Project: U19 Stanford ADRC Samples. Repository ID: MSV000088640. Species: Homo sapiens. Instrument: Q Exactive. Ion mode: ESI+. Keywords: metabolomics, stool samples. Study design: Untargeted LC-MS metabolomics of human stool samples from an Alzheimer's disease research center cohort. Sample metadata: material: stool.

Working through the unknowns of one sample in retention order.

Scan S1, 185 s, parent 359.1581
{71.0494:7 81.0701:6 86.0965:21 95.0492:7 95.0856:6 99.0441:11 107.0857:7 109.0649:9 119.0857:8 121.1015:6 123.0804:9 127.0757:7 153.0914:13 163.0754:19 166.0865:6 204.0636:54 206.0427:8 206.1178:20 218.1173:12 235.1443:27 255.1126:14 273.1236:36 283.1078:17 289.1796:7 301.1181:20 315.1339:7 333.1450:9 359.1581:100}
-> Tentative composition C17H24N2NaO5+. This ion alone may not settle the call. Estimated probability 0.53.

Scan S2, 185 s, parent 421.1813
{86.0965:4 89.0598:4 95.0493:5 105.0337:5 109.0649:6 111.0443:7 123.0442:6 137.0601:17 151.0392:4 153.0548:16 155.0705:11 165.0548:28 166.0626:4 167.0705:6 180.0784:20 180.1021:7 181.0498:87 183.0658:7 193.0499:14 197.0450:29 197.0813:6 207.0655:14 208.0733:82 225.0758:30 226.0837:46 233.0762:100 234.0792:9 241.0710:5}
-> Small ions: 155.0705 C8H11O3+, 153.0548 C8H9O3+, 137.0601 C8H9O2+. No confident formula. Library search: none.

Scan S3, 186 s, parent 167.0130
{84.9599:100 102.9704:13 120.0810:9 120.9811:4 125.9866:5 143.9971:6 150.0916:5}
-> Likely inorganic or metal-containing ion. Estimated probability 0.80.

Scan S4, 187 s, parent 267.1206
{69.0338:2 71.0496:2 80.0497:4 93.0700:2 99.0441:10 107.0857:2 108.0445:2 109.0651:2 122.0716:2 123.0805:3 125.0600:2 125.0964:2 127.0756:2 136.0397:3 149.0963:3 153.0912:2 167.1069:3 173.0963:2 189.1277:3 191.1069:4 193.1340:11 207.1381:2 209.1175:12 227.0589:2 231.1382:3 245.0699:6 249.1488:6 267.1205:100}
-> Likely formula C12H20O5 ([M+Na]+, ion C12H20NaO5+). A better scan would help confirm this. Estimated probability 0.70.

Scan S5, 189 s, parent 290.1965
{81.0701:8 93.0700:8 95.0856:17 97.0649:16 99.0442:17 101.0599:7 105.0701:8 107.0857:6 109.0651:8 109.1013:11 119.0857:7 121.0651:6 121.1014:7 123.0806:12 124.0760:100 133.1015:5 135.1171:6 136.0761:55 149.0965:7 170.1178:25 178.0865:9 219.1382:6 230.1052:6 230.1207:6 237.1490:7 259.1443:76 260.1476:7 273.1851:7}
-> Tentative composition C14H28NO5+. Estimated probability 0.81.

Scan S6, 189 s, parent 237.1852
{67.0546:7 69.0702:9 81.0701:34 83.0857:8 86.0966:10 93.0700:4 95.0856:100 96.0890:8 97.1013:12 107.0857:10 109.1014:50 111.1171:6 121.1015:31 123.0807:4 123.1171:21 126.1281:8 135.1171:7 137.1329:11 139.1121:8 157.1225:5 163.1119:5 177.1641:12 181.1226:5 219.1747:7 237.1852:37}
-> Precursor loses C2H4O2 to 177.1641. Small ions: 109.1014 C8H13+, 95.0856 C7H11+, 81.0701 C6H9+. No confident formula. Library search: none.

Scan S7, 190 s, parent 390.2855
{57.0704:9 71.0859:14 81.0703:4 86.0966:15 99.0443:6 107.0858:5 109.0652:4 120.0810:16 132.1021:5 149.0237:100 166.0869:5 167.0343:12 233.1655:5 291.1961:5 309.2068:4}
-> The ion is C20H40NO6+. A better scan would help confirm this. Estimated probability 0.91.

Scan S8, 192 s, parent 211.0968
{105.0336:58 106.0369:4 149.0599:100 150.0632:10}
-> Tentatively 2-(2-Hydroxyethoxy)ethyl benzoate, O=C(OCCOCCO)c1ccccc1 or a related isomer (C11H14O4, [M+H]+). Class: Benzene and substituted derivatives. Estimated probability 0.52.
Possible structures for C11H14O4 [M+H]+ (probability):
  2-(2-Hydroxyethoxy)ethyl benzoate, O=C(OCCOCCO)c1ccccc1 (44%)
  not listed (56%)

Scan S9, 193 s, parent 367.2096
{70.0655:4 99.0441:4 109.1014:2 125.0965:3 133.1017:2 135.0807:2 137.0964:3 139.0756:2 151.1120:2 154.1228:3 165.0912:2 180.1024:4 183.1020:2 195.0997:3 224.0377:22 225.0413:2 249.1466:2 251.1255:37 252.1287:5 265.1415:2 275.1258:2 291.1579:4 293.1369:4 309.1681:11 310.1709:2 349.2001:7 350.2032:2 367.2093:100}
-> Probably not a sample metabolite as such: magnesium adduct ion, MgC16H36O5Cl+. Estimated probability 0.67.

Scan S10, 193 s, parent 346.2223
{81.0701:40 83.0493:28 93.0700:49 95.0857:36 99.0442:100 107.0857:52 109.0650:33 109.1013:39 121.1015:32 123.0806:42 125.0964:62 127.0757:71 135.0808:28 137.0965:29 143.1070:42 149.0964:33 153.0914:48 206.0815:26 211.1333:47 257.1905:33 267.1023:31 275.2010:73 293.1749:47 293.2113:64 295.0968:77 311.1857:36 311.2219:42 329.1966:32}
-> Precursor loses NH3 to 329.1966, H2O + NH3 to 311.1857. Likely formula C17H28O6 ([M+NH4]+, ion C17H32NO6+). Estimated probability 0.74.

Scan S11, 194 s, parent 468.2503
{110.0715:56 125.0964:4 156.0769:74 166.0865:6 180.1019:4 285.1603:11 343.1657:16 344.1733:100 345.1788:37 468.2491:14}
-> Tentative composition C26H34N3O5+. A better scan would help confirm this. Estimated probability 0.76.

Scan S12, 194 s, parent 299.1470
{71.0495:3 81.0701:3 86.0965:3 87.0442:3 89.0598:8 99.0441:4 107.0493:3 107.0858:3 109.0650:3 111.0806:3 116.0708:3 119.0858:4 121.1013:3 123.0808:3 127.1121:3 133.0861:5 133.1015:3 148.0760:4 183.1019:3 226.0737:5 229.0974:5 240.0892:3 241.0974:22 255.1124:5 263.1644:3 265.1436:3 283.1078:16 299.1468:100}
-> Small ions: 133.0861 C6H13O3+, 99.0441 C5H7O2+, 89.0598 C4H9O2+. Commonly read as 133.0861 (polyethylene glycol unit), 89.0598 (polyethylene glycol unit), though other structures fit. No confident formula. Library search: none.

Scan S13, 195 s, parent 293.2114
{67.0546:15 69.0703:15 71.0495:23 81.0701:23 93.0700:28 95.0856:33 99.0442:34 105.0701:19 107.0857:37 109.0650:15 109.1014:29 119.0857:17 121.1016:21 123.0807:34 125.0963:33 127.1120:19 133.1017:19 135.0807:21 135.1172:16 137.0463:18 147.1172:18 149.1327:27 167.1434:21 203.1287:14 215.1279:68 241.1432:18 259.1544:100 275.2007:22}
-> Precursor loses H2O to 275.2007. The ion is C18H29O3+. Estimated probability 0.98.

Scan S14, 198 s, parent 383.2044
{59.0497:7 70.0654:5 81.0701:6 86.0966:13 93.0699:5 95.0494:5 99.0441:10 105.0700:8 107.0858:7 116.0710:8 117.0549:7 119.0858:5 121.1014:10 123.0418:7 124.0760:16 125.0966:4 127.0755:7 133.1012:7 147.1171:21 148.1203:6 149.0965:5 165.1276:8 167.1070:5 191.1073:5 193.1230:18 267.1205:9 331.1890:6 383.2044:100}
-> Small ions: 147.1171 C11H15+, 124.0760 C7H10NO+, 86.0966 C5H12N+. Commonly read as 86.0966 (leucine or isoleucine immonium), though other structures fit. No confident formula. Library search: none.

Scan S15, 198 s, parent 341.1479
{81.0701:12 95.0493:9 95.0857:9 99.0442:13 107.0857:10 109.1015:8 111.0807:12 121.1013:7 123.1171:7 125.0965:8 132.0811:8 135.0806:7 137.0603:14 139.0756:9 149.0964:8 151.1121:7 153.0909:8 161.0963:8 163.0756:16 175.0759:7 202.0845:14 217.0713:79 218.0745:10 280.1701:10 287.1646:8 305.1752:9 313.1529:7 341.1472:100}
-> Tentative composition C17H22N2NaO4+. A better scan would help confirm this. Estimated probability 0.78.

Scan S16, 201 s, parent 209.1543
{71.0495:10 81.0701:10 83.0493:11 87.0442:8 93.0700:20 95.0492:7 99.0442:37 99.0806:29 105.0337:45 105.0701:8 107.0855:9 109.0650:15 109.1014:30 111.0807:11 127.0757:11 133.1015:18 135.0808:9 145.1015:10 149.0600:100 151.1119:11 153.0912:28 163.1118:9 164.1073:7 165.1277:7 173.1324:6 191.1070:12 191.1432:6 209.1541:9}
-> Precursor loses C4H8 to 153.0912. Likely formula C13H20O2 ([M+H]+, ion C13H21O2+). Estimated probability 0.88.

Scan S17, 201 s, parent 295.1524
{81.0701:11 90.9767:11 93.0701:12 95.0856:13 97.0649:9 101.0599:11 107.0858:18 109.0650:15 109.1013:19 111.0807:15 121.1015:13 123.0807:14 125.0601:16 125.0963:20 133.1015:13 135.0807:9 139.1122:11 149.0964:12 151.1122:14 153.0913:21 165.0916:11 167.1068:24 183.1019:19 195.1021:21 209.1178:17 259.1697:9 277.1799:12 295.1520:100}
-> Tentative composition C14H24NaO5+. This ion alone may not settle the call. Estimated probability 0.74.

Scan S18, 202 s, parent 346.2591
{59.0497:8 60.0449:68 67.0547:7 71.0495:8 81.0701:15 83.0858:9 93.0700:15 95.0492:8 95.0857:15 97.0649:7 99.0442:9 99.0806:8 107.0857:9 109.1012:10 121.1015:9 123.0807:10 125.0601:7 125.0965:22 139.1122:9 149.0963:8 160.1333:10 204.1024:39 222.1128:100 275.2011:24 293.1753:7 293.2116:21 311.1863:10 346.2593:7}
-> Tentative composition C18H36NO5+. A better scan would help confirm this. Estimated probability 0.79.

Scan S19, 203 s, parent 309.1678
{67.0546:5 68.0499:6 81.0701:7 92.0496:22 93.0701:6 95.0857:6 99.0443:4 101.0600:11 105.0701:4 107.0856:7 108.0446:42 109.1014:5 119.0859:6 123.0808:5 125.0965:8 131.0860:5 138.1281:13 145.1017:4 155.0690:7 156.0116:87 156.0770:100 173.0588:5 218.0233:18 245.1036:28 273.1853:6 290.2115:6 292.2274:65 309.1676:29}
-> Small ions: 156.0770 C6H10N3O2+, 108.0446 C6H6NO+, 92.0496 C6H6N+. No confident formula. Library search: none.
